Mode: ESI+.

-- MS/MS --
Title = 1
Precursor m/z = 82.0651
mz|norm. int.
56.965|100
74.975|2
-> Best ion formula, uncertain: C5H8N+. Possibly formed in the source. Much of the strong signal is not assigned to this ion. tR 641 s.

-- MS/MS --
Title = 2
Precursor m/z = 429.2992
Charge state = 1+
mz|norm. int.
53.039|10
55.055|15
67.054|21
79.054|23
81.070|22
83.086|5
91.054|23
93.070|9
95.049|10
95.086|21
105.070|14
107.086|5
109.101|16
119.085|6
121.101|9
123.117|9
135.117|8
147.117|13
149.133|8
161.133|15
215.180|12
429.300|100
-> By mass alone: 161.133 C12H17+, 149.133 C11H17+, 147.117 C11H15+, 135.117 C10H15+, 123.117 C9H15+, 121.101 C9H13+, 119.085 C9H11+, 109.101 C8H13+, 107.086 C8H11+, 105.070 C8H9+, 95.086 C7H11+, 93.070 C7H9+, 91.054 C7H7+, 83.086 C6H11+, 81.070 C6H9+, 79.054 C6H7+, 67.054 C5H7+, 55.055 C4H7+, 53.039 C4H5+. Commonly read as 91.054 (benzyl or tropylium), though other structures fit. tR 676 s.

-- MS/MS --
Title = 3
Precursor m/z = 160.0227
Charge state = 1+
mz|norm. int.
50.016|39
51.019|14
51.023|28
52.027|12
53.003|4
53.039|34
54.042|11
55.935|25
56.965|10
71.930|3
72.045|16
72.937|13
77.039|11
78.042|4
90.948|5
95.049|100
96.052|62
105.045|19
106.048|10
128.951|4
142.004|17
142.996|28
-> Mass differences fit NH3 to 142.996. By mass alone: 105.045 C6H5N2+, 72.045 C3H6NO+. tR 680 s.

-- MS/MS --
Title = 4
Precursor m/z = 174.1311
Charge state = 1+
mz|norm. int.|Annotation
50.016|2|
51.023|1|C4H3+
53.003|6|
55.055|1|C4H7+
56.965|1|
57.070|17|C4H9+
58.065|2|C3H8N+
62.006|16|CH4NS+
88.022|2|C3H6NS+ loss of C6H14
91.054|2|
97.008|2|
118.069|14|C5H12NS+ loss of C4H8
120.967|1|
122.019|1|
132.084|6|C6H14NS+ loss of C3H6
150.014|5|
158.956|1|
174.131|100|C9H20NS+ (precursor)
-> C9H20NS+; most likely C9H19NS as [M+H]+. No structure assigned. tR 691 s.
Candidates for C9H19NS [M+H]+, with the chance of each: N,N-dibutylmethanethioamide, CCCCN(C=S)CCCC (21%); other (79%)

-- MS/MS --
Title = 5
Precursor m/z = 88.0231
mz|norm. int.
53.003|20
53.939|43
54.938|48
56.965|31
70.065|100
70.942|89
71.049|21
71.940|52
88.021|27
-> Unassigned. tR 706 s.

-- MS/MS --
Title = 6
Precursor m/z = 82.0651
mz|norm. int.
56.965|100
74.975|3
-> Best ion formula, uncertain: C5H8N+. Possibly formed in the source. Much of the strong signal is not assigned to this ion. tR 724 s.

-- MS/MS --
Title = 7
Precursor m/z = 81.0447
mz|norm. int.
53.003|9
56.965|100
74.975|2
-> Best ion formula, uncertain: C4H5N2+. Much of the strong signal is not assigned to this ion. tR 810 s.

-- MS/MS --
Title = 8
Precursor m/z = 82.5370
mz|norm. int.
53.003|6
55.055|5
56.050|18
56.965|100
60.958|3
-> Unassigned. tR 833 s.

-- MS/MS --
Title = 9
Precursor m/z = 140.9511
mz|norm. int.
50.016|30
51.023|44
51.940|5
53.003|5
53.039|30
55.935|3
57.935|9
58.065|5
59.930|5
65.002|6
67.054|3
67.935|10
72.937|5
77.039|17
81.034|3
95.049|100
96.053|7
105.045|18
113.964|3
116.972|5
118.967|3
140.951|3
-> Unassigned. tR 852 s.

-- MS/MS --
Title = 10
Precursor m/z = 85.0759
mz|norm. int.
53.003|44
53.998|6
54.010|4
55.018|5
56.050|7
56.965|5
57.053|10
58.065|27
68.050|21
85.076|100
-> C4H9N2+; most likely C4H8N2 as [M+H]+. No structure assigned. tR 878 s.

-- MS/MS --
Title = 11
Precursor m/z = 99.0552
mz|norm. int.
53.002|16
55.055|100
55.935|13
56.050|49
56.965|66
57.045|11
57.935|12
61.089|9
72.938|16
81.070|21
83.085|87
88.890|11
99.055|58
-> C4H7N2O+; most likely C4H6N2O as [M+H]+. No structure assigned. tR 881 s.

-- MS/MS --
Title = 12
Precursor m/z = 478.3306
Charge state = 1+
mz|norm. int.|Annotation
56.050|11|C3H6N+
57.070|6|C4H9+
71.073|28|
86.096|59|C5H12N+
98.984|22|H4O4P+
163.016|8|C5H8O4P+
219.814|7|
419.254|11|C21H40O6P+ loss of C3H9N
478.330|100|C24H49NO6P+ (precursor)
-> Best ion formula, uncertain: C24H49NO6P+. Another ion of the same compound would help confirm this. tR 882 s.

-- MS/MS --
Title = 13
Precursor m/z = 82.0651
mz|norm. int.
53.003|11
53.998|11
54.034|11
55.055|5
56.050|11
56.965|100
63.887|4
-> Composition C5H8N+; not identified further. Much of the strong signal is not assigned to this ion. tR 903 s.

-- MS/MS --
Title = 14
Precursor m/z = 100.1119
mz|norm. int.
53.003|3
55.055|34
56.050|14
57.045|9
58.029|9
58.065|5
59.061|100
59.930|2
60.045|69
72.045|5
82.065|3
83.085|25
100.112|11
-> C6H14N+; most likely C6H13N as [M+H]+. No structure assigned. Much of the strong signal is not assigned to this ion. tR 908 s.

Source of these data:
Source: Homo sapiens
Instrument: Q Exactive
Material: plasma
Clinical group: first episode psychosis
Study: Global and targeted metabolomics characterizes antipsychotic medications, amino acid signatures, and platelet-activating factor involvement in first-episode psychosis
